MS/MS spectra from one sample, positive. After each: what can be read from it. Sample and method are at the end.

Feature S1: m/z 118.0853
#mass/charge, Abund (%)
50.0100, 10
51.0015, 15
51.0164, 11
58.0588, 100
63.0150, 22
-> Tentative composition C5H12NO2+. Much of the strong signal is not assigned to this ion. Retention 70 s.

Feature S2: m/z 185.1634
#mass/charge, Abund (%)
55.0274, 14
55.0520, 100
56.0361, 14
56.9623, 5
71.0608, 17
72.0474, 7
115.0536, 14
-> Tentative composition C10H21N2O+. This scan alone may not settle the call. Much of the strong signal is not assigned to this ion. Retention 74 s.

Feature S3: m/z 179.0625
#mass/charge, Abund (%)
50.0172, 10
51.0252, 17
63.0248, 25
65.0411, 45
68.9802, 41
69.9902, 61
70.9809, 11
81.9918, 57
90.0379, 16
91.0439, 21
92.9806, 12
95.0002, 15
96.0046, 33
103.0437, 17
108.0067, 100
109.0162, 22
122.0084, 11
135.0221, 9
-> Ion formula C9H11N2S+; adduct and structure open. This scan alone may not settle the call. Much of the strong signal is not assigned to this ion. Retention 79 s.

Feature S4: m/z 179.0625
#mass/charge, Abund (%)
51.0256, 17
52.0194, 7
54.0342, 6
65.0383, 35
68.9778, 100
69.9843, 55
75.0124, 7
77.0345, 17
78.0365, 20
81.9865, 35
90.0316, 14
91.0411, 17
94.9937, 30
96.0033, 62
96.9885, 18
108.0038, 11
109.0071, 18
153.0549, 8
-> Fragment formulas: 94.9937 C5H3S+, 68.9778 C3HS+, 65.0383 C5H5+, 54.0342 C3H4N+, 52.0194 C3H2N+. Tentatively N,N-dimethyl-1,3-benzothiazol-2-amine, CN(C)c1nc2ccccc2s1 (C9H10N2S, [M+H]+). Retention 80 s.
Chance of each structure for C9H10N2S [M+H]+: N,N-dimethyl-1,3-benzothiazol-2-amine, CN(C)c1nc2ccccc2s1: 0.59; not listed: 0.41

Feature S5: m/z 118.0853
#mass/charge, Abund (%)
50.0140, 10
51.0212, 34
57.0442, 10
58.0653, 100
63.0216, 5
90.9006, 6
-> Ion formula C5H12NO2+; adduct and structure open. This scan alone may not settle the call. Retention 81 s.

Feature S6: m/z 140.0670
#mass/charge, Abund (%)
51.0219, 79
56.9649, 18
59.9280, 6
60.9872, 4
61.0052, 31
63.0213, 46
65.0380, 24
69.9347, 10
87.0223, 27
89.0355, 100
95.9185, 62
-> Tentative composition C5H11NNaO2+. This ion alone may not settle the call. Retention 84 s.

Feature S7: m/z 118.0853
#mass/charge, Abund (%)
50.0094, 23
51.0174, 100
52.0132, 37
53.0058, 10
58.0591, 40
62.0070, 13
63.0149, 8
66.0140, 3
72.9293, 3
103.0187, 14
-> Ion formula C5H12NO2+; adduct and structure open. This scan alone may not settle the call. Much of the strong signal is not assigned to this ion. Retention 85 s.

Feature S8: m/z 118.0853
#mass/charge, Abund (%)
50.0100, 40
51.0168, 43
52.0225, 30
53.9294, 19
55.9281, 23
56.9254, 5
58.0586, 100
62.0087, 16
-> Tentative composition C5H12NO2+. Much of the strong signal is not assigned to this ion. Retention 86 s.

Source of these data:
Sample origin: Antarctic bacteria
Acquired on: Agilent QTOF
Preparation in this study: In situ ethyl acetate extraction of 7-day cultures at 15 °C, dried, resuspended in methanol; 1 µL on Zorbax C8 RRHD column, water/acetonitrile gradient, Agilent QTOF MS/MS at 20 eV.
Sample: treatment: lipopolysaccharide (LPS); medium: ES
Dataset: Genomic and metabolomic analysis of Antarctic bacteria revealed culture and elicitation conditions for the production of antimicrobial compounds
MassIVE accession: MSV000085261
